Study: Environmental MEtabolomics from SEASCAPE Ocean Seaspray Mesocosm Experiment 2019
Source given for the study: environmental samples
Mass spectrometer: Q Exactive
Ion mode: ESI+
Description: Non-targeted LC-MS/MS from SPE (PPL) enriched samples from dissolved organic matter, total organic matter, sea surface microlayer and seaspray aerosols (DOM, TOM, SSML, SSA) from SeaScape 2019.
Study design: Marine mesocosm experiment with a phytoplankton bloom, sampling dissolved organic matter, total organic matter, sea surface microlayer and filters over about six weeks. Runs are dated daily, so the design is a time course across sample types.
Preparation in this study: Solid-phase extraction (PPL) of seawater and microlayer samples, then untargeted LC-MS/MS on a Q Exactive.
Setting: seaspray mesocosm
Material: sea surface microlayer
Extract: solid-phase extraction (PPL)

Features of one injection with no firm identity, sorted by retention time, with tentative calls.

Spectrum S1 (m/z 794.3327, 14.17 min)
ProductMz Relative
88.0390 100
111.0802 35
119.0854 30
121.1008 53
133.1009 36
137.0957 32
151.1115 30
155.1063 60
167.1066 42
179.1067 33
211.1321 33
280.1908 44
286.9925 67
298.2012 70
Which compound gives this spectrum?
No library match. Formula: undetermined. Fragments with one fitting formula: 167.1066 C10H15O2+, 155.1063 C9H15O2+, 151.1115 C10H15O+, 137.0957 C9H13O+, 133.1009 C10H13+, 121.1008 C9H13+, 119.0854 C9H11+, 111.0802 C7H11O+, 88.0390 C3H6NO2+.

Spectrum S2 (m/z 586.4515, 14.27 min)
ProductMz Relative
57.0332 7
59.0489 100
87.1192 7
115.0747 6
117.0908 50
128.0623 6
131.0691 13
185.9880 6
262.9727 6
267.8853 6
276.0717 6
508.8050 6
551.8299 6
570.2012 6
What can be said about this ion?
Ion C29H64NO10+, likely [M+NH4]+ of C29H60O10; structure open. Likely class: Organooxygen compounds. Estimated probability 0.87.
Chance of each structure for C29H60O10 [M+NH4]+: CCOC(C)COC(C)COC(C)COC(C)COC(C)COC(C)COC(C)COC(C)COC(C)CO 0.45; CCOCC(C)OCC(C)OCC(C)OCC(C)OCC(C)OCC(C)OCC(C)OCC(C)OCC(C)O 0.24; other 0.31
Peaks: 131.0691: C6H11O3+; 117.0908: C6H13O2+; 115.0747: C6H11O2+; 59.0489: C3H7O+; 57.0332: C3H5O+

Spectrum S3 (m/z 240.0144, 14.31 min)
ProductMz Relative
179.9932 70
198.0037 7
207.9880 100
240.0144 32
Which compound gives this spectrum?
Likely methyl 2-(1,3-benzothiazol-2-ylsulfanyl)acetate, COC(=O)CSc1nc2ccccc2s1 (C10H9NO2S2, [M+H]+). Likely class: Benzothiazoles. Estimated probability 0.80.
Chance of each structure for C10H9NO2S2 [M+H]+: methyl 2-(1,3-benzothiazol-2-ylsulfanyl)acetate, COC(=O)CSc1nc2ccccc2s1 0.80; other 0.20
Peaks: 240.0144: precursor; 207.9880: C9H6NOS2+ (CH4O lost); 198.0037: C8H8NOS2+ (C2H2O lost); 179.9932: C8H6NS2+ (C2H4O2 lost)

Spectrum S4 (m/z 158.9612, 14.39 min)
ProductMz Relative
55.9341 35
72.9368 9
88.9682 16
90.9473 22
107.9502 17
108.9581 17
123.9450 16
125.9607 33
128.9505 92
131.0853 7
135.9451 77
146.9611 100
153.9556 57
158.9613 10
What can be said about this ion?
Likely inorganic or metal-containing ion. Estimated probability 0.80.

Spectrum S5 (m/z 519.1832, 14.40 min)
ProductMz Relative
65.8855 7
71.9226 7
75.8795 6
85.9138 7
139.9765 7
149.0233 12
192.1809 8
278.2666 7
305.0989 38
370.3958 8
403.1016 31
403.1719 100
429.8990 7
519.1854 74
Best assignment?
Tentative composition C24H32NaO11+. This ion alone may not settle the call. Estimated probability 0.90.
Peaks: 519.1854: precursor; 403.1719: C20H28NaO7+; 305.0989: C14H18NaO6+; 149.0233: C8H5O3+

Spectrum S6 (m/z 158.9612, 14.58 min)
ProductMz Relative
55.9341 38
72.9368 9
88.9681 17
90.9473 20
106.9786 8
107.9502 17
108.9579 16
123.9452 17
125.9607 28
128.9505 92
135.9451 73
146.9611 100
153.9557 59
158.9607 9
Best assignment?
Likely inorganic or metal-containing ion. Estimated probability 0.80.

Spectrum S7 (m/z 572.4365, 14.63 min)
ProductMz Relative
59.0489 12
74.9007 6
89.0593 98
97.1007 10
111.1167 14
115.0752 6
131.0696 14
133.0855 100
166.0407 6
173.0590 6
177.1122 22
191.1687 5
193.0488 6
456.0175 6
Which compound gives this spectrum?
Ion C28H62NO10+, likely [M+NH4]+ of C28H58O10; structure open. Estimated probability 0.96.
Chance of each structure for C28H58O10 [M+NH4]+: CCCCCCCCCCC(O)COCCOCCOCCOCCOCCOCCOCCOCCO 0.19; OCCCCCCCCCCCCOCCOCCOCCOCCOCCOCCOCCOCCO (in silico) 0.11; other 0.70
Peaks: 193.0488: C10H9O4+; 177.1122: C8H17O4+; 173.0590: C11H9O2+; 133.0855: C6H13O3+; 131.0696: C6H11O3+; 115.0752: C6H11O2+; 111.1167: C8H15+; 97.1007: C7H13+; 89.0593: C4H9O2+; 59.0489: C3H7O+

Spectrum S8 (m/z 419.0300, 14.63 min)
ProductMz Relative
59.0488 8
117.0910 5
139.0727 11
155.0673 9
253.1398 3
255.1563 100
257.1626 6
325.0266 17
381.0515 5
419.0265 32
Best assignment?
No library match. Formula: undetermined. Fragments with one fitting formula: 117.0910 C6H13O2+, 59.0488 C3H7O+.
